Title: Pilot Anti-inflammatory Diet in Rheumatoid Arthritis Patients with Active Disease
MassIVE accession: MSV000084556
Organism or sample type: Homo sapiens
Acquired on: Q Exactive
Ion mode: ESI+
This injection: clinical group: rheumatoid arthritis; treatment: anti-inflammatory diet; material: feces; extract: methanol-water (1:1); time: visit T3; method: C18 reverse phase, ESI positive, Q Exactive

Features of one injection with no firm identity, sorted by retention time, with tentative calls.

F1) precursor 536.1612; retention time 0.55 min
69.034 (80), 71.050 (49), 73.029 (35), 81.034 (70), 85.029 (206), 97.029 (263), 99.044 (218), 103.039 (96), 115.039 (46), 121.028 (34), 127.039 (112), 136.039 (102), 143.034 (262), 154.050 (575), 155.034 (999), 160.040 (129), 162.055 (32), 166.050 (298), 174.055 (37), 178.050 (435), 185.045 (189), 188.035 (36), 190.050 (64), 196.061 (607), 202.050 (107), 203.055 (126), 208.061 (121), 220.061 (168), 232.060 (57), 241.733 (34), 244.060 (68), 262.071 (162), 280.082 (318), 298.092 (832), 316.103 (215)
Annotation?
Fragments with one fitting formula: 154.050 C7H8NO3+, 99.044 C5H7O2+, 97.029 C5H5O2+.

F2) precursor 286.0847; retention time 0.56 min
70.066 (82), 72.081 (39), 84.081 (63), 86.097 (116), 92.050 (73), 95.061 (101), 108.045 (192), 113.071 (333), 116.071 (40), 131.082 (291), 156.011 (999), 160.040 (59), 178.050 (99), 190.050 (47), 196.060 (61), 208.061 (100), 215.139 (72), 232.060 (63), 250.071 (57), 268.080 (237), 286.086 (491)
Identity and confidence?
Tentative composition C11H16N3O4S+.

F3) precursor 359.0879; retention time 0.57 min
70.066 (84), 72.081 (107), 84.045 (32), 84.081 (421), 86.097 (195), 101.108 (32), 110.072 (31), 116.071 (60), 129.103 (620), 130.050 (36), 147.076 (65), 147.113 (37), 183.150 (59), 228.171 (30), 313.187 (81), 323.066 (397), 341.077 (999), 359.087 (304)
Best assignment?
Candidate ion formulas, none certain: C17H15N2O7+ (score 0.68, explains 80%). The first would be C17H14N2O7 as [M+H]+. Fragments with one fitting formula: 129.103 C6H13N2O+, 86.097 C5H12N+, 84.081 C5H10N+.

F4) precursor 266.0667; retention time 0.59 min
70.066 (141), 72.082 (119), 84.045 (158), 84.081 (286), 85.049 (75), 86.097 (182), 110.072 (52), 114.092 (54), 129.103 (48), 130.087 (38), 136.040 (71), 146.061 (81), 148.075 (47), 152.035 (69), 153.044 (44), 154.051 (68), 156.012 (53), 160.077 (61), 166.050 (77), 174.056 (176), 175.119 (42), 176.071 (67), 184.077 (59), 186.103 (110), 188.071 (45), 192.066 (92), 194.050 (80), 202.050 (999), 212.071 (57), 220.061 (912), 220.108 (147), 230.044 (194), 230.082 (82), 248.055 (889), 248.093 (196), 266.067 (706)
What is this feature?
C12H12NO6+; most likely C12H11NO6 as [M+H]+. No structure assigned.

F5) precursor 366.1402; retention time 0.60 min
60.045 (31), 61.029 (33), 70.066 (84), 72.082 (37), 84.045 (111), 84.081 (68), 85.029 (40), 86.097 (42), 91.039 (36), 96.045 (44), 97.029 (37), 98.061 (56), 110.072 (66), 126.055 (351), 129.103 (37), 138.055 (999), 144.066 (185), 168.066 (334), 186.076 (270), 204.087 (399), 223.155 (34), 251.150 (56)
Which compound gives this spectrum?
[M+H-H2O]+ of C14H25NO11; a weak lead is Gal.beta.1-4GlcNAc, CC(=O)NC1C(O)OC(CO)C(OC2OC(CO)C(O)C(O)C2O)C1O or something close to it.
Possible structures for C14H25NO11 [M+H-H2O]+ (probability): 64% Gal.beta.1-4GlcNAc, CC(=O)NC1C(O)OC(CO)C(OC2OC(CO)C(O)C(O)C2O)C1O; 6% Glycan Lacto-N-biose, CC(=O)NC1C(O)OC(CO)C(O)C1OC1OC(CO)C(O)C(O)C1O; 30% none of these

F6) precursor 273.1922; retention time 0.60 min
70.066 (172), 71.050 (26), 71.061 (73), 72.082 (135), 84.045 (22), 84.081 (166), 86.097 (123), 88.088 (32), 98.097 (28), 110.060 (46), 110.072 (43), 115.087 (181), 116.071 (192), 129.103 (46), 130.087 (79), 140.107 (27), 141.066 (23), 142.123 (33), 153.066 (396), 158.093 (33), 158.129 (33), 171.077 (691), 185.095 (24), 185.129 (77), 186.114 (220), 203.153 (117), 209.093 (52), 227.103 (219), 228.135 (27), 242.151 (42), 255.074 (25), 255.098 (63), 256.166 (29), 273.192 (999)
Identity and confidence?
C12H25N4O3+; most likely C12H24N4O3 as [M+H]+. No structure assigned. Class: Carboxylic acids and derivatives.

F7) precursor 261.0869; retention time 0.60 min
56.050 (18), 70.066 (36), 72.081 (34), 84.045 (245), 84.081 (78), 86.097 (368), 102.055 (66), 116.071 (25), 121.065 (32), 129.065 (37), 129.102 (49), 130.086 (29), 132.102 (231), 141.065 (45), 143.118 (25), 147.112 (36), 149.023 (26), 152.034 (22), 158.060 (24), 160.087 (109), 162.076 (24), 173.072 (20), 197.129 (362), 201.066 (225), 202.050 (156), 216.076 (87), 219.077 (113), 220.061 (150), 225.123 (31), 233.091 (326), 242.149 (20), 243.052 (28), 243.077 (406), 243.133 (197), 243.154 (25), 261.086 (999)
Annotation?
Tentative composition C13H13N2O4+. The call may need more than this one scan.

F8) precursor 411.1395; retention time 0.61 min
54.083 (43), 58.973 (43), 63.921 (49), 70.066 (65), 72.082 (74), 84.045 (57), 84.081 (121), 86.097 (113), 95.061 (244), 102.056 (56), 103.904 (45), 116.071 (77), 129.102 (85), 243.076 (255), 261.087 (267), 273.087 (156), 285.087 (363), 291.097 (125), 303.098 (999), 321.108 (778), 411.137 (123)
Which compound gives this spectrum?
Candidate ion formulas, none certain: C18H23N2O9+ (score 0.66, explains 82%). The first would be C18H22N2O9 as [M+H]+. Fragments with one fitting formula: 95.061 C5H7N2+, 86.097 C5H12N+, 84.081 C5H10N+.

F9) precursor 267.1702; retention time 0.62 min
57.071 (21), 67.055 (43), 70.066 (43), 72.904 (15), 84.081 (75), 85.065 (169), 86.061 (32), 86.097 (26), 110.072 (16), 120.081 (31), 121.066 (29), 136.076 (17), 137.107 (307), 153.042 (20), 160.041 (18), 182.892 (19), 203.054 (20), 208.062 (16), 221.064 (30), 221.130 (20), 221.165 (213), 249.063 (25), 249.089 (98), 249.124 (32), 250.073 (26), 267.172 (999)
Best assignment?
C14H23N2O3+; most likely C14H22N2O3 as [M+H]+. No structure assigned.

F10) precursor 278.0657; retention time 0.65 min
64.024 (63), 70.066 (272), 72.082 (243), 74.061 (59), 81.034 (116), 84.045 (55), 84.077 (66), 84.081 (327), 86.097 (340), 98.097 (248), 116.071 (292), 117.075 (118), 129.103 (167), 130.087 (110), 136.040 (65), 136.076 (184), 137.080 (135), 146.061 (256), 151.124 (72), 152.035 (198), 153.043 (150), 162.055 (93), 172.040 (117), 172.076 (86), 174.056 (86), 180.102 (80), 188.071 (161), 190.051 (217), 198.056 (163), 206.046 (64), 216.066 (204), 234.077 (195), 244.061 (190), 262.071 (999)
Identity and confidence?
Tentative composition C13H12NO6+.

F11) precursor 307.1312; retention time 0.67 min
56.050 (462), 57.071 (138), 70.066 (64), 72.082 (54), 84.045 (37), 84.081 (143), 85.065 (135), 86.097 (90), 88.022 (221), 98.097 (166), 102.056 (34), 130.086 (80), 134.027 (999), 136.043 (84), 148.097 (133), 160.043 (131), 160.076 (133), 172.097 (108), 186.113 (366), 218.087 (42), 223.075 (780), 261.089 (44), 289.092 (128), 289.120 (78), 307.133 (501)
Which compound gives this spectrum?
Likely CCCCC(=O)NC(CCSCC(N)C(=O)O)C(=O)O or a close isomer (C12H22N2O5S, [M+H]+). Class: Carboxylic acids and derivatives.
Possible structures for C12H22N2O5S [M+H]+ (probability): 29% CCCCC(=O)NC(CCSCC(N)C(=O)O)C(=O)O; 71% none of these

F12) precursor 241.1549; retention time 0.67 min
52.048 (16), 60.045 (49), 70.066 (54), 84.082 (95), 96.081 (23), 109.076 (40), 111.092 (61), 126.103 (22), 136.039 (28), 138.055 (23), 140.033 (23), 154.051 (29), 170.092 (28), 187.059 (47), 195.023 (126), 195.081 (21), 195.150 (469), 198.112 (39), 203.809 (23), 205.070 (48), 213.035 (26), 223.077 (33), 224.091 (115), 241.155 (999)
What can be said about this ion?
Tentative composition C12H21N2O3+.

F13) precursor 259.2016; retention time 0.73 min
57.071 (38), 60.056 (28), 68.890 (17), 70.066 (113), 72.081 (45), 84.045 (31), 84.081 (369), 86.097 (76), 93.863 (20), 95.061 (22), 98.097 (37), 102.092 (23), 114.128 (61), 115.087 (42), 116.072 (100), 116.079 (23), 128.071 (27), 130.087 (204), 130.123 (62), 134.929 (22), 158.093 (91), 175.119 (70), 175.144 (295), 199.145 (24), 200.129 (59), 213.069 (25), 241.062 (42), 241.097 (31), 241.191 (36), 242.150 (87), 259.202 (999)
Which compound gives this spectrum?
C13H27N2O3+; most likely C13H26N2O3 as [M+H]+. No structure assigned.
Possible structures for C13H26N2O3 [M+H]+ (probability): 28% 6-(dimethylamino)-2-(pentanoylamino)hexanoic acid, CCCCC(=O)NC(CCCCN(C)C)C(=O)O; 72% none of these

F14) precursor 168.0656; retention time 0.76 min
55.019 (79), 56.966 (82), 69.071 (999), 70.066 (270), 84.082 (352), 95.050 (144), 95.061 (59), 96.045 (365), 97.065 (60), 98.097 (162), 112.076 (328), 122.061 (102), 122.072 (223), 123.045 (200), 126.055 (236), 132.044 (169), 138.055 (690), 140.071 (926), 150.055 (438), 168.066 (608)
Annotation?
Tentative composition C8H10NO3+. The call may need more than this one scan.

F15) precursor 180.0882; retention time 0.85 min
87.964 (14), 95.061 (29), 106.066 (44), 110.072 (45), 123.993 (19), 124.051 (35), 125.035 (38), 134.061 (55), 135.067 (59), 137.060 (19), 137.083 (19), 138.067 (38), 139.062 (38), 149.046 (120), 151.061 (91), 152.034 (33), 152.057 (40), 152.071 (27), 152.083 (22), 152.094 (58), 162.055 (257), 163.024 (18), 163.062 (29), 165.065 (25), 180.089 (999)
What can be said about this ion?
Tentative composition C7H10N5O+. The call may need more than this one scan.

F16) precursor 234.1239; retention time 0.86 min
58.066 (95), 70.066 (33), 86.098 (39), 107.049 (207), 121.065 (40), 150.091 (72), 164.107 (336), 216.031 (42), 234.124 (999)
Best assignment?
C12H16N3O2+; most likely C12H15N3O2 as [M+H]+. No structure assigned.
Possible structures for C12H15N3O2 [M+H]+ (probability): 5% CC1(C)C(=O)NC(=N)N1Cc1cccc(O)c1; 5% CN1C(N)=NC(=O)C1(C)Cc1ccc(O)cc1 (in silico); 3% CC1(CCc2ccc(O)cc2)NC(=O)NC1=N; 87% none of these
